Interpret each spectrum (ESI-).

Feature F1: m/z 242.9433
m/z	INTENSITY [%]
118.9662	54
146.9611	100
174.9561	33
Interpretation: Likely inorganic or metal-containing ion. Observed at 662 s. Energy setting: 40.

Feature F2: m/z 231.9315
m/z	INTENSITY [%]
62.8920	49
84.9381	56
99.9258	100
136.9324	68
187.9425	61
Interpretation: Likely inorganic or metal-containing ion. Observed at 659 s. Energy setting: 40.

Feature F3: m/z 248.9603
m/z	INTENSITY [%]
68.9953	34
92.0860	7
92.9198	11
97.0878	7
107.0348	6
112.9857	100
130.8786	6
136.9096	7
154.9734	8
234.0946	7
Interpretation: Likely inorganic or metal-containing ion. Observed at 660 s. Energy setting: 40.

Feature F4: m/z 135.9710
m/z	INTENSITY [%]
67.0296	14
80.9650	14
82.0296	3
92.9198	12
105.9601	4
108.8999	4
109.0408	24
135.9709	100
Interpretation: C2H2NO4S-; most likely C2H3NO4S as [M-H]-. No structure assigned. Observed at 668 s. Energy setting: 40.

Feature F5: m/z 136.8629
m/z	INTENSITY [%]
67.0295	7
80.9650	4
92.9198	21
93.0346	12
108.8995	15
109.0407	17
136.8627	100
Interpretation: Likely inorganic or metal-containing ion. The spectrum may be mixed. Observed at 668 s. Energy setting: 40.

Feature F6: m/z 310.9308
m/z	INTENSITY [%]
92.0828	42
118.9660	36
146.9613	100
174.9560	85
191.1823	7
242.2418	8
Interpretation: Likely inorganic or metal-containing ion. Observed at 664 s. Energy setting: 40.

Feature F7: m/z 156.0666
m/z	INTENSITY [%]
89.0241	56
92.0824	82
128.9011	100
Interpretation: Best ion formula, uncertain: C7H10NO3-. Much of the strong signal is not assigned to this ion. Observed at 666 s. Energy setting: 40.

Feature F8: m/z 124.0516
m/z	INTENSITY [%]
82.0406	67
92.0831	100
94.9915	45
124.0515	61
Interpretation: Ion formula C5H6N3O-; adduct and structure open. A better scan would help confirm this. Observed at 667 s. Energy setting: 40.

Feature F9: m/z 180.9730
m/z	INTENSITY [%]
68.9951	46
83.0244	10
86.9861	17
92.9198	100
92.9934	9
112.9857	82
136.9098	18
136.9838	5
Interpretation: Ion formula C3HF3NaO4-; adduct and structure open. This ion alone may not settle the call. Observed at 662 s. Energy setting: 40.
Fragment ions: 68.9951 = CF3- | 86.9861 = CHFNaO2- loss of C2F2O2 | 112.9857 = C2F3O2- loss of CHNaO2 | 136.9838 = C2HF3NaO2- loss of CO2

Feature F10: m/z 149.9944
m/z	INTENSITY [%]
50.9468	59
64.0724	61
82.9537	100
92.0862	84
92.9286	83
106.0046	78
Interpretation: Likely inorganic or metal-containing ion. Observed at 669 s. Energy setting: 40.

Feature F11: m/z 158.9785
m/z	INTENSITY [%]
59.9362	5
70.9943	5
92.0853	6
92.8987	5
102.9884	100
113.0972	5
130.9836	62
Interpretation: Losses from the precursor: CO to 130.9836. Observed at 660 s. Energy setting: 40.

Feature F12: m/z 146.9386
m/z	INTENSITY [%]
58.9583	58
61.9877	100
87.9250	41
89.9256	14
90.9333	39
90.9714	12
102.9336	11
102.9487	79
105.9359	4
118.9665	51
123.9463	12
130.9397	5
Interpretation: Likely inorganic or metal-containing ion. Observed at 664 s. Energy setting: 40.

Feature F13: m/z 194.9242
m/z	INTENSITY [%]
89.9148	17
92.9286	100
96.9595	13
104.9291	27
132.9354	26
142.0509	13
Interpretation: Likely inorganic or metal-containing ion. Observed at 669 s. Energy setting: 40.

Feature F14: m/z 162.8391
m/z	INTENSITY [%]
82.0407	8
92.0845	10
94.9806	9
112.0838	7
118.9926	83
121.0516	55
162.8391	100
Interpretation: No annotation. The spectrum may be mixed. Observed at 664 s. Energy setting: 40.

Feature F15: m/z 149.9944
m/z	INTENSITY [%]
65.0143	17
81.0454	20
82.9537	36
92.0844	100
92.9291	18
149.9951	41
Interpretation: Likely inorganic or metal-containing ion. A better scan would help confirm this. Observed at 658 s. Energy setting: 40.

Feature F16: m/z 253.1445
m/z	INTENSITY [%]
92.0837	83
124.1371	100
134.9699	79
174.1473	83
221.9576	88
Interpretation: Best ion formula, uncertain: C14H21O4-. Much of the strong signal is not assigned to this ion. Observed at 667 s. Energy setting: 40.

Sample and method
Organism or sample type: Canis lupus familiaris
Mass spectrometer: Thermo Q Exactive Orbitrap
Material: serum
Sample: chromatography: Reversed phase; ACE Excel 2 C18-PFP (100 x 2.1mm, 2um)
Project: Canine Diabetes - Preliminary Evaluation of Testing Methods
